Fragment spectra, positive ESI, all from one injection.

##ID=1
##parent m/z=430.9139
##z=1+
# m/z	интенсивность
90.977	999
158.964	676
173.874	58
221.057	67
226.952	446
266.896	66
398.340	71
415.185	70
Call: Likely salt cluster ion: C6H6O12Na7+. Estimated probability 0.84. Retention 490 s.

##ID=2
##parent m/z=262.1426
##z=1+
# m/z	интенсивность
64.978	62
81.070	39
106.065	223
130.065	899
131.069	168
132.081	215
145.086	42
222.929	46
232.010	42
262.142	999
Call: Small ions: 132.081 C9H10N+, 130.065 C9H8N+, 106.065 C7H8N+. Often a marker: 130.065 (indole methylene); isomers are possible. No formula scored well. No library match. Retention 258 s.

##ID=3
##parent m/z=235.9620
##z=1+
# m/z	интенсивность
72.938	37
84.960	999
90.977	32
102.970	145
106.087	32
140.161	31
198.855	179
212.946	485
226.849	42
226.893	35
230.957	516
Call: Likely inorganic or metal-containing ion. Estimated probability 0.80. Retention 722 s.

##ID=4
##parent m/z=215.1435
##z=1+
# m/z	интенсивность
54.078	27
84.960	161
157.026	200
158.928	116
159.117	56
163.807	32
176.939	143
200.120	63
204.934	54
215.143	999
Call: Ion formula probably C15H19O+. A better scan would help confirm this. Retention 256 s.

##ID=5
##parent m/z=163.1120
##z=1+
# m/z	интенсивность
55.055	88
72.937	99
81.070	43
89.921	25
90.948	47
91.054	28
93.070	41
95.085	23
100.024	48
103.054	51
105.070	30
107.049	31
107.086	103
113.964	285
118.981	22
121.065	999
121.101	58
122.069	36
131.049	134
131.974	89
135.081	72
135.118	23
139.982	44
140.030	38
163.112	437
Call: Ion C11H15O+, likely [M+H]+ of C11H14O; structure open. Estimated probability 0.73. Retention 294 s.
Peaks:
- 55.055 = C4H7+ (C7H8O lost)
- 81.070 = C6H9+ (C5H6O lost)
- 93.070 = C7H9+ (C4H6O lost)
- 103.054 = C8H7+ (C3H8O lost)
- 107.086 = C8H11+ (C3H4O lost)
- 121.065 = C8H9O+ (C3H6 lost)
- 121.101 = C9H13+ (C2H2O lost)
- 135.081 = C9H11O+ (C2H4 lost)
- 163.112 = C11H15O+ (precursor)

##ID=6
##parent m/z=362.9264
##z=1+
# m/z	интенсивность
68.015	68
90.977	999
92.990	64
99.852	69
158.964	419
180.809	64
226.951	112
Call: Likely salt cluster ion: C5H5O10Na6+. Estimated probability 0.94. Retention 530 s.

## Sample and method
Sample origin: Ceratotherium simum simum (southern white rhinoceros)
Instrument: Q Exactive
This injection: method: C18 reverse phase, positive ESI, Q Exactive; material: feces; extract: methanol-water (1:1); latitude and longitude as deposited: 32.88 N, 117.23 W; setting: zoo; sex: female; health: healthy
Project: SD Zoo - Rhino fecal samples 2019
Repository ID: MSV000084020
